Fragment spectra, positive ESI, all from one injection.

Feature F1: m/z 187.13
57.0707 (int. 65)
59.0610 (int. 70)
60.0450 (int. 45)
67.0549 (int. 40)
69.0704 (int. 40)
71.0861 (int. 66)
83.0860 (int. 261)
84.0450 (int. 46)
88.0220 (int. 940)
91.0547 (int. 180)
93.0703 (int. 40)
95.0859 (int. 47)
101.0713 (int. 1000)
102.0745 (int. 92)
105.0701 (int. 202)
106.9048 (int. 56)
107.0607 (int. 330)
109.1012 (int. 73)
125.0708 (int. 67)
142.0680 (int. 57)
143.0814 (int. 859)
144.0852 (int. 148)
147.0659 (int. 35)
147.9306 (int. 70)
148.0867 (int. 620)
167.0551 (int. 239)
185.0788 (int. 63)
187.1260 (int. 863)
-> By mass alone: 143.0814 C6H11N2O2+. Observed at 17.3 min.

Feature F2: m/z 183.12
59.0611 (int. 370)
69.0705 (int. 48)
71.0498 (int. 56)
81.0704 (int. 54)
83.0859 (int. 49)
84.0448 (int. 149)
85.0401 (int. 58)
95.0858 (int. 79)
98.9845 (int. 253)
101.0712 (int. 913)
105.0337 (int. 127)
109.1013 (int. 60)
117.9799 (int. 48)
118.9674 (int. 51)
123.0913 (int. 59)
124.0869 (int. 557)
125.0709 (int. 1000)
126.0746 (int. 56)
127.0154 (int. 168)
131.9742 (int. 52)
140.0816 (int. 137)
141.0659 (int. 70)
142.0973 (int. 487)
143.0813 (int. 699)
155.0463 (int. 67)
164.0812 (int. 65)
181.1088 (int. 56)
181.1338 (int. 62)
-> By mass alone: 109.1013 C8H13+, 101.0712 C4H9N2O+, 95.0858 C7H11+, 81.0704 C6H9+. Observed at 17.0 min.

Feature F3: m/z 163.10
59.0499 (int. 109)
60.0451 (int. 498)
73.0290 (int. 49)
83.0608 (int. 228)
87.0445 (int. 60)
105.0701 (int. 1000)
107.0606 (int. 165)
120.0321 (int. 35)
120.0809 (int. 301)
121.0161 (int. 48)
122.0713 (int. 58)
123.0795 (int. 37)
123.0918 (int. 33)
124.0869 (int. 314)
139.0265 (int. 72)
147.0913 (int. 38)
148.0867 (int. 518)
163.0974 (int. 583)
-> By mass alone: 120.0809 C8H10N+, 107.0606 C6H7N2+, 105.0701 C8H9+, 83.0608 C4H7N2+. Observed at 17.2 min.

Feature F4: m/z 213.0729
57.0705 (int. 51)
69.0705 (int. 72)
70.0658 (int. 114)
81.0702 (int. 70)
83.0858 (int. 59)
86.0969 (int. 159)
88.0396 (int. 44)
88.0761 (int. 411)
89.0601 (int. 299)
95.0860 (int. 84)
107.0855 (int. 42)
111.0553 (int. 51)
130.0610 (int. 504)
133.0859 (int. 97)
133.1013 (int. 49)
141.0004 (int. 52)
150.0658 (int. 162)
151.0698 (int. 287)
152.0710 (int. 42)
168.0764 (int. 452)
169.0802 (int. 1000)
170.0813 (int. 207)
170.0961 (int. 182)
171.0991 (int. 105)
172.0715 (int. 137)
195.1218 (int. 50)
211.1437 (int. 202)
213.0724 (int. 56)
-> By mass alone: 133.0859 C6H13O3+, 111.0553 C5H7N2O+, 89.0601 C4H9O2+, 83.0858 C6H11+, 81.0702 C6H9+, 69.0705 C5H9+, 57.0705 C4H9+. Observed at 16.9 min.

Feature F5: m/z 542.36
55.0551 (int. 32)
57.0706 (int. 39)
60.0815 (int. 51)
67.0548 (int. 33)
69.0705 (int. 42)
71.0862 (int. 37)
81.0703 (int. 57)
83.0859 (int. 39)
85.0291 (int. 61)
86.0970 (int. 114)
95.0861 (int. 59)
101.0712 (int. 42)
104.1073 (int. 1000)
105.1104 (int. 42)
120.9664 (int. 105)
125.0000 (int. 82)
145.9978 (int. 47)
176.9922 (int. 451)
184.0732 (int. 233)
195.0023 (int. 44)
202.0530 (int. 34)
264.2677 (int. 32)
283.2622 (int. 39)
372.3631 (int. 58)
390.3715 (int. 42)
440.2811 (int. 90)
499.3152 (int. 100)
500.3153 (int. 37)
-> By mass alone: 104.1073 C5H14NO+, 95.0861 C7H11+, 86.0970 C5H12N+, 85.0291 C4H5O2+, 81.0703 C6H9+. Observed at 17.2 min.

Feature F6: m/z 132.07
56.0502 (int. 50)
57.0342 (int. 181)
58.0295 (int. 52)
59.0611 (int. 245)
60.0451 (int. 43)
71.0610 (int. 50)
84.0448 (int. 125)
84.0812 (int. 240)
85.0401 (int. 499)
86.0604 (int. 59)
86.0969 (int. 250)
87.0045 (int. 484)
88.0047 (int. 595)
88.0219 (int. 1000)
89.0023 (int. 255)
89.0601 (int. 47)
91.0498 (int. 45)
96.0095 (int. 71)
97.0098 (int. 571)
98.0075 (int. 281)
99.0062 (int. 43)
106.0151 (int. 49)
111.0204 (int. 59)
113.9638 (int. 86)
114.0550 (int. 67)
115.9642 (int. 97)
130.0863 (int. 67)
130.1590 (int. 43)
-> Unknown. Observed at 17.1 min.

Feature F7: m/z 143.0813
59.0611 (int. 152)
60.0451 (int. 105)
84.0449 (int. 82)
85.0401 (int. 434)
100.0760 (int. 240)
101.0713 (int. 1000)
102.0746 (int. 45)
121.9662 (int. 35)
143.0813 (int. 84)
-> By mass alone: 101.0713 C4H9N2O+, 100.0760 C5H10NO+, 85.0401 C3H5N2O+, 84.0449 C4H6NO+, 60.0451 C2H6NO+, 59.0611 C2H7N2+. Observed at 17.0 min.

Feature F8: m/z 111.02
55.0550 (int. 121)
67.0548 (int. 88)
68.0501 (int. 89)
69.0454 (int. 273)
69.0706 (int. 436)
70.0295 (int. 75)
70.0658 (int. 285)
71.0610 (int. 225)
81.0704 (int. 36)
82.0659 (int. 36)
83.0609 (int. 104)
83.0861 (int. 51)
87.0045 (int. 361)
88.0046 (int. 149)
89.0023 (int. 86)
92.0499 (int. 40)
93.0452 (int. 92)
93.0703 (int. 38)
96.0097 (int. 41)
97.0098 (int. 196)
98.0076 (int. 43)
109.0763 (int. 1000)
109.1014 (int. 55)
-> Unknown. Observed at 17.1 min.

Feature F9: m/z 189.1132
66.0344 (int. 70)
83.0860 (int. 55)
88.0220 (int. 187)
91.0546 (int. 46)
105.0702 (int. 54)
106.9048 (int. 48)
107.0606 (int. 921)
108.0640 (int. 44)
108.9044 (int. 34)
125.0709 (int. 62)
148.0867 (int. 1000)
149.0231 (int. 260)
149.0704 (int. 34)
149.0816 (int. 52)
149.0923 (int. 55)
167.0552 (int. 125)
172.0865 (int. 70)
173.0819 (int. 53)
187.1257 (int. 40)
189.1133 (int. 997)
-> By mass alone: 149.0816 C6H13O4+, 107.0606 C6H7N2+, 83.0860 C6H11+, 66.0344 C4H4N+. Observed at 17.0 min.

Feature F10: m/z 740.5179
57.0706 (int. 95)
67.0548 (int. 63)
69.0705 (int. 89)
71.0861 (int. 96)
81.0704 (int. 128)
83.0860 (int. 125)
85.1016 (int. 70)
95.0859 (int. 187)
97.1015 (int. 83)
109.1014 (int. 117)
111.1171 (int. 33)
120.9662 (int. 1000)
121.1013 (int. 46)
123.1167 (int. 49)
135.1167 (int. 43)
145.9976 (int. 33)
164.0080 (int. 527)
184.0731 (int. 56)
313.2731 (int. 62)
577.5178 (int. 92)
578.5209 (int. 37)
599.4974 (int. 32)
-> By mass alone: 109.1014 C8H13+, 97.1015 C7H13+, 95.0859 C7H11+, 85.1016 C6H13+, 83.0860 C6H11+, 81.0704 C6H9+, 71.0861 C5H11+, 69.0705 C5H9+, 67.0548 C5H7+. Observed at 17.0 min.

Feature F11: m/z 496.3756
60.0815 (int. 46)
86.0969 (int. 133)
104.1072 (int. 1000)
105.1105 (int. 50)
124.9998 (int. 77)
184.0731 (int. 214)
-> By mass alone: 104.1072 C5H14NO+, 86.0969 C5H12N+. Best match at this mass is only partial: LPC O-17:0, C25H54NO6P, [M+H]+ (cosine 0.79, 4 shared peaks). Observed at 17.2 min.

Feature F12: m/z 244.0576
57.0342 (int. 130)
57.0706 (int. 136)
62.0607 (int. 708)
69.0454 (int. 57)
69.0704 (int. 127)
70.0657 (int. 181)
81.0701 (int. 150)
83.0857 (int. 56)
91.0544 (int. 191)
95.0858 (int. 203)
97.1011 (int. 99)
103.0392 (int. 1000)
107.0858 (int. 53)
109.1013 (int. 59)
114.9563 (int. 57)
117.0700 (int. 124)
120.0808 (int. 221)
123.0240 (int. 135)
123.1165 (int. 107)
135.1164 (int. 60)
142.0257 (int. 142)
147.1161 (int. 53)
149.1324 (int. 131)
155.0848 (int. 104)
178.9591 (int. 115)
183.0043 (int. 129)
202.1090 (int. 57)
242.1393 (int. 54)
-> By mass alone: 120.0808 C8H10N+, 117.0700 C9H9+, 103.0392 C4H7O3+, 91.0544 C7H7+, 81.0701 C6H9+, 70.0657 C4H8N+, 69.0704 C5H9+, 69.0454 C3H5N2+, 62.0607 C2H8NO+, 57.0706 C4H9+, 57.0342 C3H5O+. Observed at 17.0 min.

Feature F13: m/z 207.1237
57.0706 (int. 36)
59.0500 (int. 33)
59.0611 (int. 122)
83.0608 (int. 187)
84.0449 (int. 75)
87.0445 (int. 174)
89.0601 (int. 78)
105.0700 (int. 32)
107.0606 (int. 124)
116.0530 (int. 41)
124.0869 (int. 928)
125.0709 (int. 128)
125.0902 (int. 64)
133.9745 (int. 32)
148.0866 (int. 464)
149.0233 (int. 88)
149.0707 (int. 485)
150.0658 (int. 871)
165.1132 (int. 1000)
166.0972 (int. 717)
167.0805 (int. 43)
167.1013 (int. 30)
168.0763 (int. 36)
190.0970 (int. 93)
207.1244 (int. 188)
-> By mass alone: 125.0709 C6H9N2O+, 124.0869 C6H10N3+, 107.0606 C6H7N2+, 89.0601 C4H9O2+, 87.0445 C4H7O2+, 84.0449 C4H6NO+, 83.0608 C4H7N2+, 59.0611 C2H7N2+. Observed at 16.9 min.

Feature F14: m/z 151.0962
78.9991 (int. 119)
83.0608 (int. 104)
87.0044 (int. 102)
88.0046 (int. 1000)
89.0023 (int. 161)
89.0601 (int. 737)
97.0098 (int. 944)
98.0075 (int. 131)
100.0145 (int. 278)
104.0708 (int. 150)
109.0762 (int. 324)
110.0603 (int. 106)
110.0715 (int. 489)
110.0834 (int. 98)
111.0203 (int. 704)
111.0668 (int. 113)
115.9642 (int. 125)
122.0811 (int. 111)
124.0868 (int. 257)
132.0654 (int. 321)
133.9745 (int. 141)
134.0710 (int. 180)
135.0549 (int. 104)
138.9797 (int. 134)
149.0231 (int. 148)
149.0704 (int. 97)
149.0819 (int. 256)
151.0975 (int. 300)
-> By mass alone: 124.0868 C6H10N3+, 122.0811 C4H12NO3+, 111.0668 C4H7N4+, 110.0715 C5H8N3+, 109.0762 C6H9N2+, 104.0708 C4H10NO2+, 89.0601 C4H9O2+, 83.0608 C4H7N2+. Observed at 16.9 min.

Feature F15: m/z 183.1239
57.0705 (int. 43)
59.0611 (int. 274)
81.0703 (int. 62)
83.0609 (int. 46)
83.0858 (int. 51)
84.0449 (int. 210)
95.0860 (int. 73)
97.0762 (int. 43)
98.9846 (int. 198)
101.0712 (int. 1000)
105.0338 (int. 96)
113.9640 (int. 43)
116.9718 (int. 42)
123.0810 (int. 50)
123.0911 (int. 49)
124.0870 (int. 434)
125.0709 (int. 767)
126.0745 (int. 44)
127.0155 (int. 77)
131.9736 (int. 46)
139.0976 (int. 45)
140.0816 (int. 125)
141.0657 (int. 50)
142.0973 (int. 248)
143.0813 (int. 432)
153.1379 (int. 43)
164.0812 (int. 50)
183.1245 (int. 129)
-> By mass alone: 125.0709 C6H9N2O+, 124.0870 C6H10N3+, 101.0712 C4H9N2O+, 84.0449 C4H6NO+, 59.0611 C2H7N2+. Observed at 17.3 min.

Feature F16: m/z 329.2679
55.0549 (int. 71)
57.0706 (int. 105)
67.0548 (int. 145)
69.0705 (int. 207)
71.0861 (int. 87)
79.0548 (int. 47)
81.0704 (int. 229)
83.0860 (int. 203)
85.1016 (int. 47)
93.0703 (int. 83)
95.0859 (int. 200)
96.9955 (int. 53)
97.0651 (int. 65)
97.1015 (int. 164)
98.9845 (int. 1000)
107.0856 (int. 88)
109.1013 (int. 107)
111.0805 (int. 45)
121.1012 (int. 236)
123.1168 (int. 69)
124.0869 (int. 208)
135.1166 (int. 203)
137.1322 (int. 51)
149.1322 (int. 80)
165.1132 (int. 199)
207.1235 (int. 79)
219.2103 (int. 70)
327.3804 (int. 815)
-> By mass alone: 124.0869 C6H10N3+, 123.1168 C9H15+, 121.1012 C9H13+, 109.1013 C8H13+, 107.0856 C8H11+, 97.1015 C7H13+, 97.0651 C6H9O+, 95.0859 C7H11+, 93.0703 C7H9+, 83.0860 C6H11+, 81.0704 C6H9+, 71.0861 C5H11+, 69.0705 C5H9+, 67.0548 C5H7+, 55.0549 C4H7+. Observed at 17.1 min.

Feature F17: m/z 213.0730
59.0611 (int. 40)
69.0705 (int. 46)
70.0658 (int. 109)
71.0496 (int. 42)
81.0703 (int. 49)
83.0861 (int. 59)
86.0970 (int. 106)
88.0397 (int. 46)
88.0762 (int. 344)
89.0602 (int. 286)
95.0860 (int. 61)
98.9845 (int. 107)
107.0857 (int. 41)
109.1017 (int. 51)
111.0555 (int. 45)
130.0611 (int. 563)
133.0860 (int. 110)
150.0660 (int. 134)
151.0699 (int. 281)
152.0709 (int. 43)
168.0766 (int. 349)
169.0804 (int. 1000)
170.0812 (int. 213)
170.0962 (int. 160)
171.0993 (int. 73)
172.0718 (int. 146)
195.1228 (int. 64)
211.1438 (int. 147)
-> By mass alone: 172.0718 C6H10N3O3+, 133.0860 C6H13O3+, 89.0602 C4H9O2+, 83.0861 C6H11+. Observed at 17.3 min.

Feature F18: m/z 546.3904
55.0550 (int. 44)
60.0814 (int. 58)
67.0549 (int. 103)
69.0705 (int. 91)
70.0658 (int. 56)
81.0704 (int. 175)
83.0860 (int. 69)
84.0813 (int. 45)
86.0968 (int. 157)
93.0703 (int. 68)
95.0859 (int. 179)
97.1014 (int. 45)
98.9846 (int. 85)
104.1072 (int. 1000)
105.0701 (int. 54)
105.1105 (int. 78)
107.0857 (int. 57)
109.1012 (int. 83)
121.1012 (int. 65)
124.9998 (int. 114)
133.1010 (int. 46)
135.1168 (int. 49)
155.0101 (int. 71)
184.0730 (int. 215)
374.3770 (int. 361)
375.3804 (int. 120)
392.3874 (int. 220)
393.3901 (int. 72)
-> By mass alone: 121.1012 C9H13+, 109.1012 C8H13+, 107.0857 C8H11+, 105.0701 C8H9+, 104.1072 C5H14NO+, 95.0859 C7H11+, 93.0703 C7H9+, 86.0968 C5H12N+, 83.0860 C6H11+, 81.0704 C6H9+, 70.0658 C4H8N+, 69.0705 C5H9+, 67.0549 C5H7+, 60.0814 C3H10N+. Observed at 16.9 min.

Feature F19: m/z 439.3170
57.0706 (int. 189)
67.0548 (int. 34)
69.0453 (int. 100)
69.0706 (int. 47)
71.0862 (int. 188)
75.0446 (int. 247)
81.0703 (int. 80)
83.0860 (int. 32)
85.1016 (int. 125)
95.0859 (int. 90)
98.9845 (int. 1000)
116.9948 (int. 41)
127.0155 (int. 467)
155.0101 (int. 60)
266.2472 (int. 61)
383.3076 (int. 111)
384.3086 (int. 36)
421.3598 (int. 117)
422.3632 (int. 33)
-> By mass alone: 95.0859 C7H11+, 85.1016 C6H13+, 81.0703 C6H9+, 75.0446 C3H7O2+, 71.0862 C5H11+, 69.0453 C3H5N2+. Observed at 16.9 min.

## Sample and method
Species: Nostoc punctiforme
Mass spectrometer: Q Exactive
Preparation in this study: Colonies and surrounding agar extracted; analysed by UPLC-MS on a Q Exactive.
Genotype: pks2 knockout
Medium: BG11 agar (with nitrogen)
Strain: ATCC 29133 (PCC 73102)
Extract: colony and surrounding agar
Project: Nostoc punctiforme ATCC 29133
